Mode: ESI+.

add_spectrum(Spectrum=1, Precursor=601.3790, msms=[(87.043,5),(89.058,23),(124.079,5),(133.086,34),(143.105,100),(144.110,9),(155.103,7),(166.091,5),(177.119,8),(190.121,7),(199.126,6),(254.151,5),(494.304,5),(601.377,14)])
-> Best ion formula, uncertain: C28H57O13+. Confidence 0.84. tR 4.4 min.
Peaks: 87.043 C4H7O2+; 89.058 C4H9O2+; 143.105 C8H15O2+; 601.377 precursor

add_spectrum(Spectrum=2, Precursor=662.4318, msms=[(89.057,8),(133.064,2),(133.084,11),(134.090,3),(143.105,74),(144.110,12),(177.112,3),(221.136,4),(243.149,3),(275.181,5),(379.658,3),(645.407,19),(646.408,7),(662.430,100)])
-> Ion formula C30H64NO14+; adduct and structure open. A better scan would help confirm this. tR 4.4 min.

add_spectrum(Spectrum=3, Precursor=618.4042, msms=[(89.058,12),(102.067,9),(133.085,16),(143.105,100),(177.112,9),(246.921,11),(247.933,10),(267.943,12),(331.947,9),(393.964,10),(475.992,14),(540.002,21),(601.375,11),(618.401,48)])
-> Best ion formula, uncertain: C28H60NO13+. Much of the strong signal is not assigned to this ion. tR 4.4 min.

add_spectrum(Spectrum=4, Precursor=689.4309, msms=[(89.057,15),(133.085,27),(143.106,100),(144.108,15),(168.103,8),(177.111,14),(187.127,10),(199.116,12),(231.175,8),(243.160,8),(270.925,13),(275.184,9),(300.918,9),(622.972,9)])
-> Best ion formula, uncertain: C32H65O15+. Another ion of the same compound would help confirm this. Confidence 0.80. tR 4.4 min.
Peaks: 143.106 C8H15O2+; 231.175 C16H23O+; 243.160 C13H23O4+; 275.184 C14H27O5+

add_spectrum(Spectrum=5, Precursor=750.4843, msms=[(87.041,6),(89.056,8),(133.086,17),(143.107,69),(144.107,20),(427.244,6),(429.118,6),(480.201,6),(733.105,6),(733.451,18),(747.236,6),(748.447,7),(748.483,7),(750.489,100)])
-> Ion C34H72NO16+, likely [M+NH4]+ of C34H68O16; structure open. A better scan would help confirm this. Confidence 0.83. tR 4.4 min.
Peaks: 143.107 C8H15O2+; 750.489 precursor
Chance of each structure for C34H68O16 [M+NH4]+: CCCCCC(=O)OCCOCCOCCOCCOCCOCCOCCOCCOCCOCCOCCOCCOCCOCCO (in silico) 16%; something else 84%

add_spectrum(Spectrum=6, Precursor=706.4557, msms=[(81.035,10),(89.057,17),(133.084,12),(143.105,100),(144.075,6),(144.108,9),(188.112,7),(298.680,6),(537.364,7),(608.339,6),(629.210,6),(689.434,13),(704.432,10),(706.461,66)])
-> Best ion formula, uncertain: C32H68NO15+. A better scan would help confirm this. Confidence 0.79. tR 4.4 min.
Peaks: 143.105 C8H15O2+; 689.434 C32H65O15+ (NH3 lost); 706.461 precursor

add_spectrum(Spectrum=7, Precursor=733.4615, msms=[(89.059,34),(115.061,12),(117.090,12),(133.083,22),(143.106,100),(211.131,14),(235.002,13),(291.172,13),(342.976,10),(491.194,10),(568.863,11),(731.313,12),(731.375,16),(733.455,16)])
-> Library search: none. No formula scored well. By mass alone: 89.059 C4H9O2+. Often a marker: 89.059 (polyethylene glycol unit); isomers are possible. tR 4.4 min.

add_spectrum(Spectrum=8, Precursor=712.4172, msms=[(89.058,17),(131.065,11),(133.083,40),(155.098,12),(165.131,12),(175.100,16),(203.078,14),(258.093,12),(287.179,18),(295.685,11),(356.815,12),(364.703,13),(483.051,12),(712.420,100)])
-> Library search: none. No formula scored well. tR 4.4 min.

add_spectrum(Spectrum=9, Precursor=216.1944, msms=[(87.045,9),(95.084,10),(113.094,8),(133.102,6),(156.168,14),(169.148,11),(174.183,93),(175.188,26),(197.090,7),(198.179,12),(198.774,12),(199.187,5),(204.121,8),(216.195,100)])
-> Ion formula C12H26NO2+; adduct and structure open. A better scan would help confirm this. Much of the strong signal is not assigned to this ion. tR 4.5 min.

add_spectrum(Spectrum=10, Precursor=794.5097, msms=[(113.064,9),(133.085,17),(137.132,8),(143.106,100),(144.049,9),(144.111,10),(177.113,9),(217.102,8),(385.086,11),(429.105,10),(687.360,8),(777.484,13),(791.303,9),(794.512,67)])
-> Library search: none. No formula scored well. Precursor loses NH3 to 777.484. By mass alone: 137.132 C10H17+. tR 4.5 min.

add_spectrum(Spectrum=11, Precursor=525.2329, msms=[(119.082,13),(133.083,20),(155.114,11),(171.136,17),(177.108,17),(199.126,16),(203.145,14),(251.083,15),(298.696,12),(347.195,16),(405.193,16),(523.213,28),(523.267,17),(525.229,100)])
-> Best ion formula, uncertain: C24H38NaO11+. A better scan would help confirm this. tR 4.6 min.

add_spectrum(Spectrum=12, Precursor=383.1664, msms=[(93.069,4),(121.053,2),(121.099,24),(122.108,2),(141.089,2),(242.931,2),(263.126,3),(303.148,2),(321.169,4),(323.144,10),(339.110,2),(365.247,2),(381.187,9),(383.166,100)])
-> Best ion formula, uncertain: C17H28NaO8+. A better scan would help confirm this. Confidence 0.81. tR 4.6 min.
Peaks: 93.069 C7H9+; 323.144 C15H24NaO6+ (C2H4O2 lost); 383.166 precursor

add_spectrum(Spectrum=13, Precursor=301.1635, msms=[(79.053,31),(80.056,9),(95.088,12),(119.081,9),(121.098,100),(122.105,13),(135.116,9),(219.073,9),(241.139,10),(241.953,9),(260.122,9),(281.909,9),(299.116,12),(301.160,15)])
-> Ion formula C15H25O6+; adduct and structure open. A better scan would help confirm this. Much of the strong signal is not assigned to this ion. tR 4.6 min.

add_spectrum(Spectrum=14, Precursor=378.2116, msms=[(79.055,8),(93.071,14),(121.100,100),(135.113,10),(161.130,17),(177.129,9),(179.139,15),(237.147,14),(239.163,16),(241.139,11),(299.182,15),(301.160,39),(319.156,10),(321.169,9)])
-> Best ion formula, uncertain: C17H32NO8+. A better scan would help confirm this. Confidence 0.78. tR 4.6 min.
Peaks: 79.055 C6H7+; 93.071 C7H9+; 121.100 C9H13+; 237.147 C14H21O3+; 239.163 C14H23O3+

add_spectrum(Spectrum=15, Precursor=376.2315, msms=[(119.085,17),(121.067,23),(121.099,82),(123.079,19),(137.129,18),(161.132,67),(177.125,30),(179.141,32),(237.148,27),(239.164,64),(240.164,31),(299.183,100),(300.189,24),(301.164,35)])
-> Ion formula C18H34NO7+; adduct and structure open. A better scan would help confirm this. tR 4.6 min.

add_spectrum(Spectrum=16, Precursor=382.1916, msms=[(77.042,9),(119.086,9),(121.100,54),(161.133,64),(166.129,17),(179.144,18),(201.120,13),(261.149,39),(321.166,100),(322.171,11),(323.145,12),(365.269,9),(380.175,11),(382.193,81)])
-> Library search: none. No formula scored well. By mass alone: 161.133 C12H17+, 119.086 C9H11+. tR 4.6 min.

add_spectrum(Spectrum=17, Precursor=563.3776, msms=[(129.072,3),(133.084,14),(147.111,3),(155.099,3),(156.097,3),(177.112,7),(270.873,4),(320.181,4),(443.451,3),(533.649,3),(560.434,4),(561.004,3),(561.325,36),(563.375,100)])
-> Ion formula C27H56NaO10+; adduct and structure open. Another ion of the same compound would help confirm this. tR 4.7 min.

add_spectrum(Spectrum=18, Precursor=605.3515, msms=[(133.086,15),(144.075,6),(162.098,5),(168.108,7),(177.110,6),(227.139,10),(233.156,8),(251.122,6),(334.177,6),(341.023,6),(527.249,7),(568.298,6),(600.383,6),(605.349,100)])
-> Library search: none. No formula scored well. tR 4.7 min.

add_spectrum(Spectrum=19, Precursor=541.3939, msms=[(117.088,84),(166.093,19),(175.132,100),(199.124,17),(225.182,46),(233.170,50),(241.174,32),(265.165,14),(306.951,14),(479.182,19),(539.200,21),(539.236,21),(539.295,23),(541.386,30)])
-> Ion formula C27H57O10+; adduct and structure open. A better scan would help confirm this. Much of the strong signal is not assigned to this ion. tR 4.7 min.

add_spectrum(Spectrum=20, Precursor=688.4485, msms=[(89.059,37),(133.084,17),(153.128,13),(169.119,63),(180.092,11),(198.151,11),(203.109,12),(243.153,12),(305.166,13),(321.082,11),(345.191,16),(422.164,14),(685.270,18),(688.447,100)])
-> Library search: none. No formula scored well. By mass alone: 153.128 C10H17O+, 89.059 C4H9O2+. Often a marker: 89.059 (polyethylene glycol unit); isomers are possible. tR 4.7 min.

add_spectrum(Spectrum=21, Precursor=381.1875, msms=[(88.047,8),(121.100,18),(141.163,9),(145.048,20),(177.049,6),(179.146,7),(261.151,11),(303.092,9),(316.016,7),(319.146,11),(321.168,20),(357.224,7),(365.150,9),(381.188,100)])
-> Ion formula C18H30NaO7+; adduct and structure open. A better scan would help confirm this. tR 4.7 min.

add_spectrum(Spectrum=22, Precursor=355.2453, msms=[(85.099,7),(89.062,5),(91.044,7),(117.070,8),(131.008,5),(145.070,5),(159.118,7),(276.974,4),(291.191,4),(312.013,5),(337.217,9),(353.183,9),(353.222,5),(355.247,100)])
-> Ion formula C18H36NaO5+; adduct and structure open. Another ion of the same compound would help confirm this. tR 4.7 min.

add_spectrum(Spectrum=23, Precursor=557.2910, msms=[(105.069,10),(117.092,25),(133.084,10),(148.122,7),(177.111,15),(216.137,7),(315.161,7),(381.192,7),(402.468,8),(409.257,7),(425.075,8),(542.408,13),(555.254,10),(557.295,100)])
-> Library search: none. No formula scored well. By mass alone: 117.092 C6H13O2+, 105.069 C8H9+. tR 4.7 min.

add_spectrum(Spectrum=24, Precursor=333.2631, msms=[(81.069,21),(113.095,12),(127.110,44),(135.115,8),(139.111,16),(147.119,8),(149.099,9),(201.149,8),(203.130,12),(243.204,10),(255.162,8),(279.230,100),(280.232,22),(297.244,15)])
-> Best ion formula, uncertain: C18H37O5+. A better scan would help confirm this. Confidence 0.79. tR 4.8 min.
Peaks: 81.069 C6H9+; 139.111 C9H15O+; 201.149 C11H21O3+; 279.230 C18H31O2+ (3 H2O lost)
Chance of each structure for C18H36O5 [M+H]+: Isophloionolic acid, O=C(O)CCCCCCCC(O)C(O)CCCCCCCCO 28%; 9,10,13-trihydroxystearic acid, CCCCCC(O)CCC(O)C(O)CCCCCCCC(=O)O 4%; 9,10,12-trihydroxyoctadecanoic acid, CCCCCCC(O)CC(O)C(O)CCCCCCCC(=O)O 3%; something else 65%

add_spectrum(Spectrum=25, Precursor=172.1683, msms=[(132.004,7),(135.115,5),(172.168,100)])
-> Ion formula C10H22NO+; adduct and structure open. A better scan would help confirm this. tR 4.8 min.

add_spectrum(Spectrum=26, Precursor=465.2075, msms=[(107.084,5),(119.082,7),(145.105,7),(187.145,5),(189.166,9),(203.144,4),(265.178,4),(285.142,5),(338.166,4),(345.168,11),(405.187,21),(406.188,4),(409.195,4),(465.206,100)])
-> Best ion formula, uncertain: C22H34NaO9+. A better scan would help confirm this. tR 4.8 min.

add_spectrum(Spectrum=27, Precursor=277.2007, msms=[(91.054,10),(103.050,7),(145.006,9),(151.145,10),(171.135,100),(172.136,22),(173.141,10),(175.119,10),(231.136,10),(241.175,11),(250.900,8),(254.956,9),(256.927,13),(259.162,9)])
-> Best ion formula, uncertain: C14H29O5+. A better scan would help confirm this. Much of the strong signal is not assigned to this ion. tR 4.8 min.

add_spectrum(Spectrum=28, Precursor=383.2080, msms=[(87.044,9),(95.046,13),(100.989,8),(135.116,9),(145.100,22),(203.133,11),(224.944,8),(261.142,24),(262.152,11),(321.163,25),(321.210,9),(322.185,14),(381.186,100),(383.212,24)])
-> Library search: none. No formula scored well. By mass alone: 145.100 C11H13+, 135.116 C10H15+, 87.044 C4H7O2+. tR 4.8 min.

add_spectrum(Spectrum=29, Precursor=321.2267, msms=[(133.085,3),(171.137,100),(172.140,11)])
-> Likely 2-[2-[2-(2-hydroxyethoxy)ethoxy]ethoxy]ethyl octanoate, CCCCCCCC(=O)OCCOCCOCCOCCO (C16H32O6, [M+H]+). Likely class: Fatty Acyls. A better scan would help confirm this. Confidence 0.74. tR 4.8 min.
Peaks: 171.137 C10H19O2+ (*CCOC(=O)CCCCCCC)
Chance of each structure for C16H32O6 [M+H]+: 2-[2-[2-(2-hydroxyethoxy)ethoxy]ethoxy]ethyl octanoate, CCCCCCCC(=O)OCCOCCOCCOCCO 74%; something else 26%

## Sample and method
MS platform: maXis
Study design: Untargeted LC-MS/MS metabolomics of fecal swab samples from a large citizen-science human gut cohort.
Sample: run type: blank
Dataset: AmericanGut3K dataset
Repository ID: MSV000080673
